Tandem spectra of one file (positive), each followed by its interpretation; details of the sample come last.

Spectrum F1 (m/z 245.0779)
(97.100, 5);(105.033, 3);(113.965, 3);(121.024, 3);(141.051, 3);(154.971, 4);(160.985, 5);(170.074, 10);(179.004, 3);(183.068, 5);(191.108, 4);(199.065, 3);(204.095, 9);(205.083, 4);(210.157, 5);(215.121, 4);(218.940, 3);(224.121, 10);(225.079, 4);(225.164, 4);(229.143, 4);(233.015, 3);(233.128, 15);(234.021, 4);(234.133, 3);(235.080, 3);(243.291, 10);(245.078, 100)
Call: Ion formula probably C12H14NaO4+. A better scan would help confirm this. tR 4.5 min.

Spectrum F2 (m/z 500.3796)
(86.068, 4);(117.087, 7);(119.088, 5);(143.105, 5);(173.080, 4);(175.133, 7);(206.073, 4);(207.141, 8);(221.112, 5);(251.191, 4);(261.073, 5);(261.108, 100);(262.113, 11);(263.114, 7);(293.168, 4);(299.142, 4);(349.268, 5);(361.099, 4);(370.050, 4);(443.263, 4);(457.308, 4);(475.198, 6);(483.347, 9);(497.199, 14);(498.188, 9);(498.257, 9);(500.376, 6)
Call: Ion formula probably C24H54NO9+. A better scan would help confirm this. Much of the strong signal is not assigned to this ion. tR 4.3 min.

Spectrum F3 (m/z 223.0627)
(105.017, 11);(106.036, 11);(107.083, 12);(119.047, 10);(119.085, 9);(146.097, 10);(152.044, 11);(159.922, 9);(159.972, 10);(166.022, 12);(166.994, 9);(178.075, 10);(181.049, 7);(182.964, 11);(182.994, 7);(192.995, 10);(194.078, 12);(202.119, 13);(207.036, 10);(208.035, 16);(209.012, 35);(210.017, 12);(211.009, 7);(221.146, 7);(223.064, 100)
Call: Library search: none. No formula scored well. Low-mass fragments fit 119.085 C9H11+, 105.017 C3H5O4+. tR 4.3 min.

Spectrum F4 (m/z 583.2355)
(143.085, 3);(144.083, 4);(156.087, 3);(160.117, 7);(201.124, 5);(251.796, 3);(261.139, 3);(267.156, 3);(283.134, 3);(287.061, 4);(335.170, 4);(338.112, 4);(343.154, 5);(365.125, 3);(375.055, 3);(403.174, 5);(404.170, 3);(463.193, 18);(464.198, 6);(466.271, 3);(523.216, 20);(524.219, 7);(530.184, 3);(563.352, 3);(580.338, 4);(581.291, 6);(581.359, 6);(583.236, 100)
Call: Ion formula probably C26H40NaO13+. tR 4.4 min.

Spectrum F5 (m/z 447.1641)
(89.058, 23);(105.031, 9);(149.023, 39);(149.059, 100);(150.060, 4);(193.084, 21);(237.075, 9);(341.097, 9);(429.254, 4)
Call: Ion formula probably C23H27O9+. Likely class: Benzene and substituted derivatives. A better scan would help confirm this. tR 4.4 min.
Chance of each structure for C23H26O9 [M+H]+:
  O=C(OCCOCCOCCOCCOC(=O)c1ccccc1C(=O)O)c1ccccc1 (in silico): 0.10
  O=C(OCCOCCOC(=O)c1ccccc1C(=O)OCCOCCO)c1ccccc1 (in silico): 0.05
  other: 0.85

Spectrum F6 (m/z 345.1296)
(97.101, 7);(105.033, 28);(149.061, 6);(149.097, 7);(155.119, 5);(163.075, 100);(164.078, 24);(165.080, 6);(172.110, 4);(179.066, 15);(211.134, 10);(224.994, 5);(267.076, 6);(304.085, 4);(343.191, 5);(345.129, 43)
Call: Ion formula probably C17H22NaO6+. A better scan would help confirm this. tR 4.3 min.

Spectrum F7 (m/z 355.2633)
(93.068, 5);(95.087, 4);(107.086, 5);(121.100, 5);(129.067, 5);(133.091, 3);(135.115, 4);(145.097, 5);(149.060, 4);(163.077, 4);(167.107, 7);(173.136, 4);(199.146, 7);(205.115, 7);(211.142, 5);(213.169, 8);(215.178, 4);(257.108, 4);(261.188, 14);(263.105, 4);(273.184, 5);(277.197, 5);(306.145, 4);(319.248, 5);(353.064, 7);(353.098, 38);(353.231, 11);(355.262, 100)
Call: Ion formula C24H35O2+; adduct and structure open. A better scan would help confirm this. tR 4.5 min.

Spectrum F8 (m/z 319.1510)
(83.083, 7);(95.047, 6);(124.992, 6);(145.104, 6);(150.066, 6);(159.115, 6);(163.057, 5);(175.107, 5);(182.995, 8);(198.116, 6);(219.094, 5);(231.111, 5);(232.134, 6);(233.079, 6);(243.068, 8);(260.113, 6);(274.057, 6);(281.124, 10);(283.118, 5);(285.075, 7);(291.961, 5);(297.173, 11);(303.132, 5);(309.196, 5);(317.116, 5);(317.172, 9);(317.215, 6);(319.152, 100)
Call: Ion formula probably C16H24NaO5+. A better scan would help confirm this. tR 4.4 min.

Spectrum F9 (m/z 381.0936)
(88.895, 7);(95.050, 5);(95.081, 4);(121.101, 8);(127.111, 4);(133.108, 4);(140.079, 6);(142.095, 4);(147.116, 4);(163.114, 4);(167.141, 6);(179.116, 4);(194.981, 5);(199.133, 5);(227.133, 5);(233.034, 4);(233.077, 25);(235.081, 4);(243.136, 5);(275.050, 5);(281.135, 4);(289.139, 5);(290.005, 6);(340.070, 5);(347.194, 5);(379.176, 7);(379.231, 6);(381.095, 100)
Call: Ion formula probably C19H18NaO7+. A better scan would help confirm this. tR 4.4 min.

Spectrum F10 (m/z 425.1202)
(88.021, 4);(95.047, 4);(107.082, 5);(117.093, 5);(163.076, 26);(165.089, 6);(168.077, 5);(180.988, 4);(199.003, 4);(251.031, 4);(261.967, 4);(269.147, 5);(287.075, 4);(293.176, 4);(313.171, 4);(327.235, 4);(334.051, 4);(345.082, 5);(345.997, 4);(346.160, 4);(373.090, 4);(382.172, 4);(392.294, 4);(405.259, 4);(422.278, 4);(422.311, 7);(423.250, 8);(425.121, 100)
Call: Ion formula probably C21H22NaO8+. tR 4.4 min.

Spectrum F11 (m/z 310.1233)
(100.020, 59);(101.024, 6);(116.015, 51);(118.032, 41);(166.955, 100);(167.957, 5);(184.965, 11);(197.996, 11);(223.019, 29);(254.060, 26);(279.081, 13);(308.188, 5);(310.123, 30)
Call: Fragments: 254.060 C8H17NO4PS+, 223.019 C7H12O4PS+, 166.955 C3H4O4PS+, 118.032 C4H8NOS+, 116.015 C4H6NOS+, 100.020 C4H6NS+. C12H25NO4PS+; most likely C12H24NO4PS as [M+H]+. No structure assigned. tR 4.3 min.

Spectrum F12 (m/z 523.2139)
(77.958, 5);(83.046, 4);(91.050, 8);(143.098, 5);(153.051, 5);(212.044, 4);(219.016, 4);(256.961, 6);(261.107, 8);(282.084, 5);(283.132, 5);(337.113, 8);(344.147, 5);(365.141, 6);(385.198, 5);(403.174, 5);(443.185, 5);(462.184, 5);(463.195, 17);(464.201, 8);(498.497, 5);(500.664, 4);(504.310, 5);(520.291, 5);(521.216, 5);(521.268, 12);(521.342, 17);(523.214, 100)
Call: Ion formula probably C26H35O11+. A better scan would help confirm this. tR 4.3 min.

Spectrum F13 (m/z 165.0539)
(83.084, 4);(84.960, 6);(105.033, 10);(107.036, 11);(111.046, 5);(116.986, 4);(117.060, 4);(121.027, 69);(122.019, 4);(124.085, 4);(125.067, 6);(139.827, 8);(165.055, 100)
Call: Ion formula C9H9O3+; adduct and structure open. A better scan would help confirm this. tR 4.6 min.

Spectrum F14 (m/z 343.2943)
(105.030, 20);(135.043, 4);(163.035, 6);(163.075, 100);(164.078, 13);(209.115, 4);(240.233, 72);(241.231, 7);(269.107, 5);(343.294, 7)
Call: Ion formula probably C19H39N2O3+. A better scan would help confirm this. tR 4.5 min.

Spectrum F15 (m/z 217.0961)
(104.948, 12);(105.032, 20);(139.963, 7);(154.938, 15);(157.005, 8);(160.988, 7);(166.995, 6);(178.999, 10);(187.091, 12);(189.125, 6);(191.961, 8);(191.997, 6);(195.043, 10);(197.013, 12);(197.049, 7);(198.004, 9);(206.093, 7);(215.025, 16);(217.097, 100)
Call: Ion formula probably C12H13N2O2+. A better scan would help confirm this. tR 4.3 min.

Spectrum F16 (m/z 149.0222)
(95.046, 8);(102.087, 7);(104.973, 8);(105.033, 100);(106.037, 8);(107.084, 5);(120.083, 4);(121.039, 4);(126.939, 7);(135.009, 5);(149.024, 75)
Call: Ion formula C8H5O3+; adduct and structure open. A better scan would help confirm this. tR 4.5 min.

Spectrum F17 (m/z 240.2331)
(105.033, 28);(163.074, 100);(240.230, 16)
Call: Ion formula probably C15H30NO+. Possibly formed in the source. Much of the strong signal is not assigned to this ion. tR 4.5 min.

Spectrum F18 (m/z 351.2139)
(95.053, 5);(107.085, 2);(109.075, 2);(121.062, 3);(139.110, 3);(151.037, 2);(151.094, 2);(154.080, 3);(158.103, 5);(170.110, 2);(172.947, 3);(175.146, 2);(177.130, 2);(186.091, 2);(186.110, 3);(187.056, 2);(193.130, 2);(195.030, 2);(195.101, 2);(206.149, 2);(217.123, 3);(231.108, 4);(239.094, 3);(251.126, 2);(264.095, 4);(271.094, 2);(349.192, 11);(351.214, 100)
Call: Ion formula probably C20H31O5+. A better scan would help confirm this. tR 4.3 min.

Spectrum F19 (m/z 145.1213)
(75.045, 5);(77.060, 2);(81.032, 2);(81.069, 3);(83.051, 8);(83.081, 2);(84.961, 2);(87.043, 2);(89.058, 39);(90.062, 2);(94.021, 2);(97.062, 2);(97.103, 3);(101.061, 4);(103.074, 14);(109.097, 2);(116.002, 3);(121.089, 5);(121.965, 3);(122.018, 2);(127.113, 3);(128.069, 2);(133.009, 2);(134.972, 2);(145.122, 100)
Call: C8H17O2+; most likely C8H16O2 as [M+H]+. No structure assigned. Likely class: Fatty Acyls. A better scan would help confirm this. tR 4.5 min.
Chance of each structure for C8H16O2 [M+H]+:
  octanoate, CCCCCCCC(=O)O: 0.41
  6-Methylheptanoic acid, CC(C)CCCCC(=O)O: 0.08
  Methyl heptanoate, CCCCCCC(=O)OC: 0.05
  2-Methylheptanoic acid, CCCCCC(C)C(=O)O: 0.04
  5-Methylheptanoic acid, CCC(C)CCCC(=O)O: 0.04
  other: 0.38

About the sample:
Species: Homo sapiens
Instrument: maXis
Preparation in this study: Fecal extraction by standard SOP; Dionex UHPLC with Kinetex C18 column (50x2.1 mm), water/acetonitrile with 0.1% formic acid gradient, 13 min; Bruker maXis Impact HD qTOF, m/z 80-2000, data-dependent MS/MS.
Sample: material: feces
Study: Danone fermentation study
